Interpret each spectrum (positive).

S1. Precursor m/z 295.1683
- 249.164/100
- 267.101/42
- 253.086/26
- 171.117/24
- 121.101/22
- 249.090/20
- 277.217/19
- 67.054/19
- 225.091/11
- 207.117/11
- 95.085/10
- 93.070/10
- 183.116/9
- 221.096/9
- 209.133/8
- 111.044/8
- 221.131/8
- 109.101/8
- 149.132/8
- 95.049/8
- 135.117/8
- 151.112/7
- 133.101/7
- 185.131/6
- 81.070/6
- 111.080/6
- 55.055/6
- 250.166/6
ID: Tentative composition C20H23O2+. It comes off at 239 s.
Peak assignments: 55.055 C4H7+; 67.054 C5H7+; 81.070 C6H9+; 93.070 C7H9+; 95.049 C6H7O+; 95.085 C7H11+; 109.101 C8H13+ loss of C12H10O2; 111.044 C6H7O2+ loss of C14H16; 111.080 C7H11O+ loss of C13H12O; 121.101 C9H13+ loss of C11H10O2; 133.101 C10H13+ loss of C10H10O2; 135.117 C10H15+ loss of C10H8O2; 149.132 C11H17+ loss of C9H6O2; 151.112 C10H15O+ loss of C10H8O; 171.117 C13H15+ loss of C7H8O2; 183.116 C14H15+ loss of C6H8O2; 207.117 C16H15+ loss of C4H8O2; 209.133 C16H17+ loss of C4H6O2; 221.096 C16H13O+ loss of C4H10O; 221.131 C17H17+ loss of C3H6O2; 225.091 C15H13O2+ loss of C5H10; 249.164 C19H21+ loss of CH2O2

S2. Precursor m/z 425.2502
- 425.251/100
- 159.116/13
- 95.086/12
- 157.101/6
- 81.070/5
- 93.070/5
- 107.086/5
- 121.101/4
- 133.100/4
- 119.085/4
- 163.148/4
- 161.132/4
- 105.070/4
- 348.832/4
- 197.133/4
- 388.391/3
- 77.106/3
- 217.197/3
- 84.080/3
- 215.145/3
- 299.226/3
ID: By mass alone: 163.148 C12H19+, 161.132 C12H17+, 159.116 C12H15+, 157.101 C12H13+, 121.101 C9H13+, 119.085 C9H11+, 107.086 C8H11+, 105.070 C8H9+, 95.086 C7H11+, 93.070 C7H9+, 84.080 C5H10N+, 81.070 C6H9+. No confident formula. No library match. It comes off at 246 s.

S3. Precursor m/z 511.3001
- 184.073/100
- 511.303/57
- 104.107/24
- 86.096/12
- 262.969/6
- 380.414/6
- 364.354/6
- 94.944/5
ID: By mass alone: 104.107 C5H14NO+, 86.096 C5H12N+. No confident formula. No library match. It comes off at 252 s.

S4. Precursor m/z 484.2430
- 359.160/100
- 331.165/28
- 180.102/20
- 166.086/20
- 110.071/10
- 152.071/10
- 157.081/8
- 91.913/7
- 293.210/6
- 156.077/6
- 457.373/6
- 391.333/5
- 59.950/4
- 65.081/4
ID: Likely formula C26H33N3O6 ([M+H]+, ion C26H34N3O6+). Class: Tetrapyrroles and derivatives. It comes off at 252 s.
Peak assignments: 110.071 C5H8N3+; 152.071 C8H10NO2+; 156.077 C6H10N3O2+; 166.086 C9H12NO2+; 180.102 C10H14NO2+; 331.165 C18H23N2O4+ loss of C8H11NO2; 359.160 C19H23N2O5+ loss of C7H11NO

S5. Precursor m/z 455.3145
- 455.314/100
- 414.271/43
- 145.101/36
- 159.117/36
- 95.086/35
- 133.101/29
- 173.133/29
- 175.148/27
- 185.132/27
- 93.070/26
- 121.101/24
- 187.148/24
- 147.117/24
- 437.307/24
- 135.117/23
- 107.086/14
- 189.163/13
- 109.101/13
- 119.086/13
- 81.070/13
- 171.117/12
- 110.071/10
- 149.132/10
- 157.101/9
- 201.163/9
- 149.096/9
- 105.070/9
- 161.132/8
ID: By mass alone: 173.133 C13H17+, 171.117 C13H15+, 161.132 C12H17+, 159.117 C12H15+, 157.101 C12H13+, 149.132 C11H17+, 149.096 C10H13O+, 147.117 C11H15+, 145.101 C11H13+, 135.117 C10H15+, 133.101 C10H13+, 121.101 C9H13+, 119.086 C9H11+, 110.071 C5H8N3+, 109.101 C8H13+, 107.086 C8H11+, 105.070 C8H9+, 95.086 C7H11+, 93.070 C7H9+, 81.070 C6H9+. No confident formula. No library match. It comes off at 258 s.

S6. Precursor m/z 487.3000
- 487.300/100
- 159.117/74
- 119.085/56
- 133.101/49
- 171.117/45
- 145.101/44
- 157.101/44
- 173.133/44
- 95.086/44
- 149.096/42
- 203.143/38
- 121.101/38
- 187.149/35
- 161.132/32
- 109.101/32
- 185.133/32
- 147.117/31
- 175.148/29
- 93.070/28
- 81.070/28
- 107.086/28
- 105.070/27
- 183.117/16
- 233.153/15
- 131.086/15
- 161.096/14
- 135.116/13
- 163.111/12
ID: Ranked ion formulas (unconfirmed): C24H43N2O8+ (100% of fragment height). The first would be C24H42N2O8 as [M+H]+. If C24H43N2O8+: assigned ions: 233.153 C15H21O2+, 203.143 C14H19O+, 187.149 C14H19+, 185.133 C14H17+, 183.117 C14H15+, 175.148 C13H19+, 173.133 C13H17+, 171.117 C13H15+, 163.111 C11H15O+, 161.132 C12H17+, 161.096 C11H13O+, 159.117 C12H15+, 157.101 C12H13+, 149.096 C10H13O+, 147.117 C11H15+, 145.101 C11H13+, 135.116 C10H15+, 133.101 C10H13+, 131.086 C10H11+, 121.101 C9H13+, 119.085 C9H11+, 109.101 C8H13+, 107.086 C8H11+, 105.070 C8H9+, 95.086 C7H11+, 93.070 C7H9+, 81.070 C6H9+. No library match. It comes off at 269 s.

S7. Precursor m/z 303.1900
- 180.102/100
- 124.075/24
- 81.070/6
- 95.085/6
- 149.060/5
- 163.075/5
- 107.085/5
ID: By mass alone: 124.075 C7H10NO+, 95.085 C7H11+, 81.070 C6H9+. No confident formula. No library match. It comes off at 292 s.

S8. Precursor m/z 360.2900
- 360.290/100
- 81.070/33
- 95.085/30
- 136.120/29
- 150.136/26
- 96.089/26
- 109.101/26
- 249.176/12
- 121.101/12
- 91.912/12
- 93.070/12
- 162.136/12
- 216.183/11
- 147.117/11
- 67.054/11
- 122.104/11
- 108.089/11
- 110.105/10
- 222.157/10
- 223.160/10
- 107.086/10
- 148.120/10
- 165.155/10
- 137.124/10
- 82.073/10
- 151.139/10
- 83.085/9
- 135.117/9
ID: By mass alone: 147.117 C11H15+, 135.117 C10H15+, 121.101 C9H13+, 109.101 C8H13+, 107.086 C8H11+, 95.085 C7H11+, 93.070 C7H9+, 83.085 C6H11+, 81.070 C6H9+, 67.054 C5H7+. No confident formula. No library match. It comes off at 346 s.

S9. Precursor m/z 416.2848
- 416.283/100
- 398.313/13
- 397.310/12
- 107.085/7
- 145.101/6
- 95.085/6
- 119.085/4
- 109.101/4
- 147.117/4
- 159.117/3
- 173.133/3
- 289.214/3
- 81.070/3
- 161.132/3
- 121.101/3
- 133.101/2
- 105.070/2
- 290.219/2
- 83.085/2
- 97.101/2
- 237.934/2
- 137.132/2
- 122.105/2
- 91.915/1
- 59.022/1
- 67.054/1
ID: By mass alone: 173.133 C13H17+, 161.132 C12H17+, 159.117 C12H15+, 147.117 C11H15+, 145.101 C11H13+, 137.132 C10H17+, 133.101 C10H13+, 121.101 C9H13+, 119.085 C9H11+, 109.101 C8H13+, 107.085 C8H11+, 105.070 C8H9+, 97.101 C7H13+, 95.085 C7H11+, 83.085 C6H11+, 81.070 C6H9+, 67.054 C5H7+. No confident formula. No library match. It comes off at 347 s.

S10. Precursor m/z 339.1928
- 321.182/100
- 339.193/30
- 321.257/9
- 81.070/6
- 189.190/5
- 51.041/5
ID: Likely formula C20H28O3 ([M+Na]+, ion C20H28NaO3+). It comes off at 355 s.
Peak assignments: 81.070 C6H9+; 321.182 C20H26NaO2+ loss of H2O; 339.193 precursor
Chance of each structure for C20H28O3 [M+Na]+: 0.48 CC(C)(O)c1ccc2c(c1)CCC1C(C)(C(=O)O)CCCC21C; 0.08 CC(C)c1ccc2c(c1)C(O)CC1C(C)(C(=O)O)CCCC21C; 0.03 Hypargenin b, CC(C)(O)c1cc2c(cc1O)C1(C)CCCC(C)(C)C1CC2=O; 0.41 other

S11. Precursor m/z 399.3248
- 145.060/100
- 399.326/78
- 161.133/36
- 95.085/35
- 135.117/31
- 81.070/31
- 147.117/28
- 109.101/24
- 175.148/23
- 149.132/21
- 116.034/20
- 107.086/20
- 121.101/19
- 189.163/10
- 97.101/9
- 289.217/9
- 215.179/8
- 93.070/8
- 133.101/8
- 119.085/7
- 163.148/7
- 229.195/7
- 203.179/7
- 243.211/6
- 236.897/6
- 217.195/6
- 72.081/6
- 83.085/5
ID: The ion is C27H43O2+. It comes off at 360 s.
Peak assignments: 81.070 C6H9+; 83.085 C6H11+; 93.070 C7H9+; 95.085 C7H11+; 97.101 C7H13+; 107.086 C8H11+; 109.101 C8H13+; 119.085 C9H11+; 121.101 C9H13+; 133.101 C10H13+; 135.117 C10H15+; 147.117 C11H15+; 149.132 C11H17+; 161.133 C12H17+; 163.148 C12H19+; 175.148 C13H19+; 189.163 C14H21+; 203.179 C15H23+ loss of C12H20O2; 215.179 C16H23+ loss of C11H20O2; 217.195 C16H25+ loss of C11H18O2; 229.195 C17H25+ loss of C10H18O2; 243.211 C18H27+ loss of C9H16O2; 399.326 precursor
Chance of each structure: 0.11 3beta,7beta-Dihydroxy-5beta-cholestan-26-oic acid, CC(CCCC(C)C1CCC2C3C(O)CC4CC(O)CCC4(C)C3CCC12C)C(=O)O as [M+H-2H2O]+; 0.10 3-hydroxy-5-cholestenoic acid, CC(CCCC(C)C1CCC2C3CC=C4CC(O)CCC4(C)C3CCC12C)C(=O)O as [M+H-H2O]+; 0.79 other

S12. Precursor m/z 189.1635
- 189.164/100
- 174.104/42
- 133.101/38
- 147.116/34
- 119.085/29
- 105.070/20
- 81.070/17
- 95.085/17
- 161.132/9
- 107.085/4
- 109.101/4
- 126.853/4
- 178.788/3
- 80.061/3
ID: The ion is C14H21+. It comes off at 371 s.
Peak assignments: 81.070 C6H9+ loss of C8H12; 95.085 C7H11+ loss of C7H10; 105.070 C8H9+ loss of C6H12; 107.085 C8H11+ loss of C6H10; 109.101 C8H13+ loss of C6H8; 119.085 C9H11+ loss of C5H10; 133.101 C10H13+ loss of C4H8; 147.116 C11H15+ loss of C3H6; 161.132 C12H17+ loss of C2H4; 189.164 precursor
Chance of each structure for C14H22O [M+H-H2O]+: 0.08 C=C(C)C1CCC2(C)CCC(O)C=C2C1; 0.03 CC1=CC2(C=CC(C)O2)C(C(C)C)CC1; 0.03 7,7-dimethyl-6-methylidenetricyclo[6.2.1.01,5]undecan-3-ol, C=C1C2CC(O)CC23CCC(C3)C1(C)C; 0.86 other

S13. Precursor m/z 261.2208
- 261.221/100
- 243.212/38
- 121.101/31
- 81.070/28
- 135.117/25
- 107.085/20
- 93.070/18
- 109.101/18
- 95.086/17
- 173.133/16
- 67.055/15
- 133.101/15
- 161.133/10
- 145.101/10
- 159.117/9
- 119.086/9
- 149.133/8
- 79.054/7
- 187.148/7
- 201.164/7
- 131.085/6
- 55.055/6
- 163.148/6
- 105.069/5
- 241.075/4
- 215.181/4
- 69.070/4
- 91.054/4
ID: The ion is C18H29O+. It comes off at 382 s.
Peak assignments: 55.055 C4H7+; 67.055 C5H7+ loss of C13H22O; 69.070 C5H9+ loss of C13H20O; 79.054 C6H7+ loss of C12H22O; 81.070 C6H9+ loss of C12H20O; 91.054 C7H7+ loss of C11H22O; 93.070 C7H9+ loss of C11H20O; 95.086 C7H11+ loss of C11H18O; 105.069 C8H9+ loss of C10H20O; 107.085 C8H11+ loss of C10H18O; 109.101 C8H13+ loss of C10H16O; 119.086 C9H11+ loss of C9H18O; 121.101 C9H13+ loss of C9H16O; 131.085 C10H11+ loss of C8H18O; 133.101 C10H13+ loss of C8H16O; 135.117 C10H15+ loss of C8H14O; 145.101 C11H13+ loss of C7H16O; 149.133 C11H17+ loss of C7H12O; 159.117 C12H15+ loss of C6H14O; 161.133 C12H17+ loss of C6H12O; 163.148 C12H19+ loss of C6H10O; 173.133 C13H17+ loss of C5H12O; 187.148 C14H19+ loss of C4H10O; 201.164 C15H21+ loss of C3H8O; 261.221 precursor

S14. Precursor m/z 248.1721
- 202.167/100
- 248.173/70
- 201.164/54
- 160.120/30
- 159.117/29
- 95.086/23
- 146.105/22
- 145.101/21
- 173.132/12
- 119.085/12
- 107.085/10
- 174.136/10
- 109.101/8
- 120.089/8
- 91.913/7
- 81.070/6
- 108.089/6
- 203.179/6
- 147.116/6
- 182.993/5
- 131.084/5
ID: Losses from the precursor: CH2O2 to 202.167. By mass alone: 109.101 C8H13+, 107.085 C8H11+, 95.086 C7H11+, 81.070 C6H9+. No confident formula. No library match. It comes off at 387 s.

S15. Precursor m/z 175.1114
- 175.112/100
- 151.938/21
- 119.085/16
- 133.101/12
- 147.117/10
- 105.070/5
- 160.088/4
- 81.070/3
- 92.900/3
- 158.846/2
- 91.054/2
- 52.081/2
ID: The ion is C12H15O+. It comes off at 407 s.
Peak assignments: 81.070 C6H9+ loss of C6H6O; 91.054 C7H7+ loss of C5H8O; 105.070 C8H9+ loss of C4H6O; 119.085 C9H11+ loss of C3H4O; 133.101 C10H13+ loss of C2H2O; 147.117 C11H15+ loss of CO; 160.088 C11H12O+•; 175.112 precursor

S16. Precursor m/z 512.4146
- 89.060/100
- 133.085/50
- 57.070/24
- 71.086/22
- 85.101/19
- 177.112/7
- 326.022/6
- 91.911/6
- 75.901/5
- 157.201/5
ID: Tentatively Dodecylheptaglycol, CCCCCCCCCCCCOCCOCCOCCOCCOCCOCCOCCO or a related isomer (C26H54O8, [M+NH4]+). It comes off at 425 s.
Peak assignments: 57.070 C4H9+; 71.086 C5H11+; 85.101 C6H13+; 89.060 C4H9O2+; 133.085 C6H13O3+; 177.112 C8H17O4+
Chance of each structure for C26H54O8 [M+NH4]+: 0.51 Dodecylheptaglycol, CCCCCCCCCCCCOCCOCCOCCOCCOCCOCCOCCO; 0.49 other

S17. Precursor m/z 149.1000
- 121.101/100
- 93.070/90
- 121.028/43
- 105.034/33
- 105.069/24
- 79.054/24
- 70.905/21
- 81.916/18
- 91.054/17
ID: No confident formula. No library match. It comes off at 467 s.

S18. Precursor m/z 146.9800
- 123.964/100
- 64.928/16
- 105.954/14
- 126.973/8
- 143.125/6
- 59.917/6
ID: Likely magnesium adduct ion: MgC2H4N2O2Cl+. It comes off at 585 s.

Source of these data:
Organism: Mus musculus
Instrument: Q Exactive
Sample metadata: treatment: heat-killed Mycobacterium vaccae immunization (vs vehicle); social defeat: SHC; setting: normal light:dark cycle; strain: C57BL/6N; latitude and longitude as deposited: 40.10 N, 107.25 W; time: day 48; method: C18 reverse phase, positive mode, Q Exactive; material: feces
Title: ONR Primary - Stool
MassIVE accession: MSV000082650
